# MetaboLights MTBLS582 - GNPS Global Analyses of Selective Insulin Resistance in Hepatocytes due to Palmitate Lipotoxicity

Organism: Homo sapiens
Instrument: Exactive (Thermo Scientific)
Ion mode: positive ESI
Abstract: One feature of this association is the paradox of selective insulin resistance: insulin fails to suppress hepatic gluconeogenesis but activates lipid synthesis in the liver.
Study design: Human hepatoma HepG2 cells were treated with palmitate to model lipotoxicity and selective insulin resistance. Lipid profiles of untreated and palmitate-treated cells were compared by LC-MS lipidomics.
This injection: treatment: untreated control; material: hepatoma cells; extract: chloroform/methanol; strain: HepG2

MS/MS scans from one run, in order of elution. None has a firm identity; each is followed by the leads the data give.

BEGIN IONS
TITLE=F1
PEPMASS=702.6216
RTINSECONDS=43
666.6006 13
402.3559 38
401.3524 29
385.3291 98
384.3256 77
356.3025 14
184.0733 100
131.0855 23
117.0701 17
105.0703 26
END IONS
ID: By mass alone: 131.0855 C10H11+, 117.0701 C9H9+, 105.0703 C8H9+.

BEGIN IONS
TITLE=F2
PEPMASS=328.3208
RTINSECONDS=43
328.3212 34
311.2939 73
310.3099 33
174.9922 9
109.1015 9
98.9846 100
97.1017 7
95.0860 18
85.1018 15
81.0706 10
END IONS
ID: Ion formula C20H42NO2+; adduct and structure open.

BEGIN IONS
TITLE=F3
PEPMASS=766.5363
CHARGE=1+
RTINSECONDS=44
625.5173 100
339.2894 86
184.0730 23 C5H15NO4P+
119.0859 24 C9H11+
95.0861 50 C7H11+
93.0704 25 C7H9+
91.0547 28 C7H7+
83.0863 24 C6H11+
81.0706 30 C6H9+
79.0550 21 C6H7+
END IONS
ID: Ion formula C43H77NO8P+; adduct and structure open. (p = 1.00)

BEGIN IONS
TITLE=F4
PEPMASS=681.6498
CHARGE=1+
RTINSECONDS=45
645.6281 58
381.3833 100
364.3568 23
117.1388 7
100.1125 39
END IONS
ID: By mass alone: 117.1388 C6H17N2+, 100.1125 C6H14N+.

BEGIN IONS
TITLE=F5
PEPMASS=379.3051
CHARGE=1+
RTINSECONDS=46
133.0859 45 C6H13O3+
111.0807 4 C7H11O+
89.0603 100 C4H9O2+
85.1019 34 C6H13+
83.0862 4 C6H11+
END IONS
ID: [M+H]+ of C20H42O6; a weak lead is 2-[2-[2-[2-(2-decoxyethoxy)ethoxy]ethoxy]ethoxy]ethanol, CCCCCCCCCCOCCOCCOCCOCCOCCO or something close to it. (p = 0.51).
Possible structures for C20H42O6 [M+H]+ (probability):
  0.37 2-[2-[2-[2-(2-decoxyethoxy)ethoxy]ethoxy]ethoxy]ethanol, CCCCCCCCCCOCCOCCOCCOCCOCCO
  0.06 CCCCCCC(C)CCOCCOCCOCCOCCOCCO
  0.57 other

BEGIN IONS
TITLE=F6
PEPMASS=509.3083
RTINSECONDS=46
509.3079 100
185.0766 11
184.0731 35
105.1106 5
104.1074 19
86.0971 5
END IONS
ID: By mass alone: 104.1074 C5H14NO+, 86.0971 C5H12N+.

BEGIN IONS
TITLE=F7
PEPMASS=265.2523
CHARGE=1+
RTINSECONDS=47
265.2524 100 C18H33O+ precursor
247.2419 83
149.1325 37 C11H17+
135.1168 48 C10H15+
121.1013 46 C9H13+
109.1015 47 C8H13+
97.1017 58 C7H13+
95.0861 70 C7H11+
83.0862 61 C6H11+
81.0706 52 C6H9+
END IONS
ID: Ion formula C18H33O+; adduct and structure open. (p = 1.00)

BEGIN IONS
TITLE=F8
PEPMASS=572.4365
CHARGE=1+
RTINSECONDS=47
177.1120 16 C8H17O4+
141.1639 5 C10H21+
133.0859 67 C6H13O3+
117.0915 6 C6H13O2+
89.0603 100 C4H9O2+
87.0446 9 C4H7O2+
85.1018 39 C6H13+
83.0862 10 C6H11+
END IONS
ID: [M+NH4]+ of C28H58O10; a weak lead is CCCCCCCCCCOCCOCCOCCOCCOCCOCCOCCOCCOCCO or something close to it. Likely class: Organooxygen compounds. (p = 0.52).
Possible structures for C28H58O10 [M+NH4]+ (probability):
  0.32 CCCCCCCCCCOCCOCCOCCOCCOCCOCCOCCOCCOCCO
  0.04 CC(C)CCCCCCCOCCOCCOCCOCCOCCOCCOCCOCCOCCO
  0.64 other

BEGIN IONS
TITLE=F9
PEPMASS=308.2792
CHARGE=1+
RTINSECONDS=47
291.2525 12
238.0802 9
151.0964 75 C6H15O4+
133.0860 31
107.0708 7 C4H11O3+
99.1173 6 C7H15+
89.0603 100
85.1018 54 C6H13+
END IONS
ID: [M+NH4]+ of C16H34O4; a weak lead is 2-[2-(2-decoxyethoxy)ethoxy]ethanol, CCCCCCCCCCOCCOCCOCCO or something close to it. (p = 0.52).
Possible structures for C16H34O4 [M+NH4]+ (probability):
  0.44 2-[2-(2-decoxyethoxy)ethoxy]ethanol, CCCCCCCCCCOCCOCCOCCO
  0.11 2-[2-[2-(8-methylnonoxy)ethoxy]ethoxy]ethanol, CC(C)CCCCCCCOCCOCCOCCO
  0.45 other

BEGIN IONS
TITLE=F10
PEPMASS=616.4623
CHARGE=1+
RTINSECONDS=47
473.8390 4
335.9219 4
177.1120 8 C8H17O4+
141.1635 8 C10H21+
133.0857 58 C6H13O3+
117.0912 6 C6H13O2+
89.0603 100 C4H9O2+
85.1018 40 C6H13+
83.0862 6 C6H11+
END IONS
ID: [M+NH4]+ of C30H62O11; a weak lead is CCCCCCCCCCOCCOCCOCCOCCOCCOCCOCCOCCOCCOCCO or something close to it. (p = 0.52).
Possible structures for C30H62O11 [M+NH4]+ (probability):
  0.37 CCCCCCCCCCOCCOCCOCCOCCOCCOCCOCCOCCOCCOCCO
  0.63 other

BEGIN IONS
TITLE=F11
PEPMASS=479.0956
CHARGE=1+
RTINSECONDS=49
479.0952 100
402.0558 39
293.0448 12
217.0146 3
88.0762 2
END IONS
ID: By mass alone: 88.0762 C4H10NO+.

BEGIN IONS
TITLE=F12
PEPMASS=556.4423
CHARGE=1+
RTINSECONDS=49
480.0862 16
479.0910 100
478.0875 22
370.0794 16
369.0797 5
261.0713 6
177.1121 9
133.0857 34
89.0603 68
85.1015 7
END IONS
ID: Ion formula probably C28H62NO9+. This spectrum alone may not be enough to confirm it.

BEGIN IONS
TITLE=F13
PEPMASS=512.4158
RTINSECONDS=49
422.9393 6
177.1129 12 C8H17O4+
147.0806 8 C10H11O+
133.0858 65 C6H13O3+
133.0648 27 C9H9O+
107.0492 12 C7H7O+
93.8688 5
89.0603 100 C4H9O2+
85.1017 14 C6H13+
END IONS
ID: Ion formula probably C26H58NO8+. This spectrum alone may not be enough to confirm it. (p = 0.69).
Possible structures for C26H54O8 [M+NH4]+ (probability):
  0.45 Dodecylheptaglycol, CCCCCCCCCCCCOCCOCCOCCOCCOCCOCCOCCO
  0.55 other

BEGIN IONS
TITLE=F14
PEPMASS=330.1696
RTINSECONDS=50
195.1380 21 C12H19O2+
189.0905 27
163.0753 46 C10H11O2+
159.0803 13 C11H11O+
145.0644 13 C10H9O+
133.0648 100 C9H9O+
121.0647 38 C8H9O+
107.0495 47 C7H7O+
105.0702 45 C8H9+
98.9846 85
END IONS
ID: [M+NH4]+ of C19H20O4; a weak lead is c1cc(OCC2CO2)ccc1Cc1ccc(OCC2CO2)cc1 or something close to it. (p = 0.57).
Possible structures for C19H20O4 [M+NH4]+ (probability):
  0.15 c1cc(OCC2CO2)ccc1Cc1ccc(OCC2CO2)cc1
  0.12 c1ccc(OCC2CO2)c(Cc2ccccc2OCC2CO2)c1
  0.07 c1ccc(OCC2CO2)c(Cc2ccc(OCC3CO3)cc2)c1
  0.66 other

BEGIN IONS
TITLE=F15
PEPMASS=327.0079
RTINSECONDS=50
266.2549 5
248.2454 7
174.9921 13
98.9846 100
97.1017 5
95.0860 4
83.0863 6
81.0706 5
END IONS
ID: Ion formula C9H19Cl3O4P+; adduct and structure open.

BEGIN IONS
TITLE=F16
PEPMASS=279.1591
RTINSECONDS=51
262.0808 4
261.0729 9
251.0520 5
246.1033 4
201.0367 23
186.0494 8
154.0776 8
149.0232 100 C8H5O3+
80.9484 4
END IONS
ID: Ion C16H23O4+, likely [M+H]+ of C16H22O4; structure open. Likely class: Benzene and substituted derivatives. (p = 0.77).
Possible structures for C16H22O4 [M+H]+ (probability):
  0.07 Diisobutyl phthalate, CC(C)COC(=O)c1ccccc1C(=O)OCC(C)C
  0.05 Octyl hydrogen phthalate, CCCCCCCCOC(=O)c1ccccc1C(=O)O
  0.04 Dibutyl phthalate, CCCCOC(=O)c1ccccc1C(=O)OCCCC
  0.84 other

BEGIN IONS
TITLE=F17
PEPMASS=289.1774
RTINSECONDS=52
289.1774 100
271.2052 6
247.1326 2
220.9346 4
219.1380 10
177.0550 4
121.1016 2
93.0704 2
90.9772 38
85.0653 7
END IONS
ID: Ion formula probably C14H21N6O+. This spectrum alone may not be enough to confirm it.

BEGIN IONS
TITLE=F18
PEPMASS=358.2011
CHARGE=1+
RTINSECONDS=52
191.1065 100 C12H15O2+
161.0961 21 C11H13O+
135.0805 16 C9H11O+
END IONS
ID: Likely Bisphenol A diglycidyl ether, CC(C)(c1ccc(OCC2CO2)cc1)c1ccc(OCC2CO2)cc1 (C21H24O4, [M+NH4]+). Likely class: Benzene and substituted derivatives. (p = 0.90).
Possible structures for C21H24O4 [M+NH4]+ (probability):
  0.90 Bisphenol A diglycidyl ether, CC(C)(c1ccc(OCC2CO2)cc1)c1ccc(OCC2CO2)cc1
  0.10 other

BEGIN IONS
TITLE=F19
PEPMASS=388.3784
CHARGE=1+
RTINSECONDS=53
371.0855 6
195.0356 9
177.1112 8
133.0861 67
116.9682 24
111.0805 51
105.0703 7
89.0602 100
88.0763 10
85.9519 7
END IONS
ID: By mass alone: 133.0861 C6H13O3+, 111.0805 C7H11O+, 105.0703 C8H9+, 89.0602 C4H9O2+, 88.0763 C4H10NO+.

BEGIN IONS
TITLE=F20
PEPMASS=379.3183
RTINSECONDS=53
379.3195 48 C22H44NaO3+ precursor
347.0338 4
195.8051 4
177.1118 6
164.9212 6
133.0861 53
120.9732 4
89.0602 100
85.1016 30 C6H13+
END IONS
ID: Ion formula probably C22H44NaO3+. (p = 0.59)

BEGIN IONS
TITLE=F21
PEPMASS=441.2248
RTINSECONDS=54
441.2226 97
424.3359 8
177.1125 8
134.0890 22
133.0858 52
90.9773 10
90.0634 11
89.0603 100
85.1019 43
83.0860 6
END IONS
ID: By mass alone: 89.0603 C4H9O2+, 85.1019 C6H13+, 83.0860 C6H11+.

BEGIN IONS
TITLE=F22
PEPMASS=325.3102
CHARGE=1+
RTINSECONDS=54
265.2523 69
247.2417 100
149.1323 59 C11H17+
135.1167 66 C10H15+
121.1013 52 C9H13+
97.1016 62 C7H13+
95.0860 58 C7H11+
85.1018 48 C6H13+
83.0862 63 C6H11+
81.0705 47 C6H9+
END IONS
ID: Ion formula C21H41O2+; adduct and structure open. Likely class: Fatty Acyls. (p = 1.00)

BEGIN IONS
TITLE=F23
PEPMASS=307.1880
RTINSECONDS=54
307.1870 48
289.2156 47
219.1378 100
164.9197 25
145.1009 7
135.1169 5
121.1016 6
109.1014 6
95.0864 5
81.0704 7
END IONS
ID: By mass alone: 121.1016 C9H13+, 109.1014 C8H13+, 81.0704 C6H9+.

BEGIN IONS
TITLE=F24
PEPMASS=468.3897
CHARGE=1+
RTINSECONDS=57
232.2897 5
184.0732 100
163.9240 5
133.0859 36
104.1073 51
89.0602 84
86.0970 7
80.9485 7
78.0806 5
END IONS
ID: By mass alone: 133.0859 C6H13O3+, 104.1073 C5H14NO+, 89.0602 C4H9O2+, 86.0970 C5H12N+.

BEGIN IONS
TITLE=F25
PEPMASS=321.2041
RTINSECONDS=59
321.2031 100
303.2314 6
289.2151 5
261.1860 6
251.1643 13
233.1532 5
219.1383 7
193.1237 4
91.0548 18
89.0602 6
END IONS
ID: By mass alone: 91.0548 C7H7+, 89.0602 C4H9O2+.

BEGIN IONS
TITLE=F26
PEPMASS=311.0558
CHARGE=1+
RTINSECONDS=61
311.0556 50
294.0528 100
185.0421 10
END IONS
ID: Tentative formulas, best first: C17H11O6+ 0.19.

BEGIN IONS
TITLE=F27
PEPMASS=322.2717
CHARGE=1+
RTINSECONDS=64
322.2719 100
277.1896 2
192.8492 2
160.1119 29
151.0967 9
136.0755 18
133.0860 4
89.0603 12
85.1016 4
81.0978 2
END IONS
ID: Ion formula C18H37NNaO2+; adduct and structure open. This ion alone may not settle the call.

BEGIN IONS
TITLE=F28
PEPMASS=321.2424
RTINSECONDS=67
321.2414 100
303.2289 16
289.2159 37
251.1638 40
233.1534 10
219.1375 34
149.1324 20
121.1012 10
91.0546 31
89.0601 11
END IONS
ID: Ion formula C20H33O3+; adduct and structure open.

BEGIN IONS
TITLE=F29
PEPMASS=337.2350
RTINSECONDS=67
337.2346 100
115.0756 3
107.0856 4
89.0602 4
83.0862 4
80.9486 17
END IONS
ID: By mass alone: 115.0756 C6H11O2+, 107.0856 C8H11+, 89.0602 C4H9O2+, 83.0862 C6H11+.

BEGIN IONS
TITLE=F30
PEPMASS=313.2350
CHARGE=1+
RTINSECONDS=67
313.2369 70 C16H34NaO4+ precursor
253.1946 6
149.0233 44
91.0548 100 C7H7+
END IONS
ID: Ion C16H34NaO4+, likely [M+Na]+ of C16H34O4; structure open. Likely class: Organooxygen compounds. This ion alone may not settle the call. (p = 0.90)

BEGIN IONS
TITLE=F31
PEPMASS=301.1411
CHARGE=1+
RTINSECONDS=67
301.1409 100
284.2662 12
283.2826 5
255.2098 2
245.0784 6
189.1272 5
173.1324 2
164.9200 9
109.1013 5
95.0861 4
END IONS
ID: Ion formula probably C16H22NaO4+. Possibly formed in the source.

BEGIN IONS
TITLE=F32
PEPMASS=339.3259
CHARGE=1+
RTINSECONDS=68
321.2420 100
289.2157 63
251.1641 59
247.2417 69
219.1379 53
149.1325 51 C11H17+
135.1169 62 C10H15+
97.1018 47 C7H13+
83.0862 57 C6H11+
81.0706 54 C6H9+
END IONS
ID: Ion formula C22H43O2+; adduct and structure open. (p = 1.00)

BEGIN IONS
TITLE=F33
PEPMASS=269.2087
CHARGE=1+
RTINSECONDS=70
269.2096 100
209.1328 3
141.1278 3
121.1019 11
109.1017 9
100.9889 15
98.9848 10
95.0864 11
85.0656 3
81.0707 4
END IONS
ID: No annotation.

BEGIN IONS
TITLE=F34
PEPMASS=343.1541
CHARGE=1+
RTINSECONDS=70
302.1438 12
265.2521 9
247.2421 16
163.0752 100 C10H11O2+
149.1321 9 C11H17+
135.1166 11 C10H15+
105.0339 83 C7H5O+
97.1018 11 C7H13+
95.0861 9 C7H11+
83.0861 11 C6H11+
END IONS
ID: [M+H]+ of C20H22O5; a weak lead is Di(propylene glycol) dibenzoate, CC(COCC(C)OC(=O)c1ccccc1)OC(=O)c1ccccc1 or something close to it. (p = 0.63).
Possible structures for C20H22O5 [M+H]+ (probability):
  0.25 Di(propylene glycol) dibenzoate, CC(COCC(C)OC(=O)c1ccccc1)OC(=O)c1ccccc1
  0.17 3-(3-benzoyloxypropoxy)propyl benzoate, O=C(OCCCOCCCOC(=O)c1ccccc1)c1ccccc1
  0.07 2-(2-benzoyloxypropoxy)propyl benzoate, CC(COC(=O)c1ccccc1)OCC(C)OC(=O)c1ccccc1
  0.05 2-(1-benzoyloxypropan-2-yloxy)propyl benzoate, CC(COC(=O)c1ccccc1)OC(C)COC(=O)c1ccccc1
  0.46 other
